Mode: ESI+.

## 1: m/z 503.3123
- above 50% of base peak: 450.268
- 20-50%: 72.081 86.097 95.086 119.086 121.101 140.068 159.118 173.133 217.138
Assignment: Best ion formula, uncertain: C25H47N2O6S+. RT = 4.2 min.
Peaks:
- 72.081 C4H10N+
- 86.097 C5H12N+
- 95.086 C7H11+
- 119.086 C9H11+
- 121.101 C9H13+
- 159.118 C12H15+
- 173.133 C13H17+
- 217.138 C10H21N2OS+
- 450.268 C25H40NO4S+ (2 H2O + NH3 lost)

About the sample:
Source: Mus musculus
Acquired on: Q Exactive
Preparation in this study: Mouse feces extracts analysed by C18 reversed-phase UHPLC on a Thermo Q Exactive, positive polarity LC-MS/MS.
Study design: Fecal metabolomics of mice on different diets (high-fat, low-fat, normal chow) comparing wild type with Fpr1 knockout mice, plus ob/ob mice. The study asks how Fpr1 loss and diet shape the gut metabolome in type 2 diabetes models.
Medium: normal chow diet
Material: feces
Genotype: ob/ob leptin-deficient
Title: SEED - Fpr1
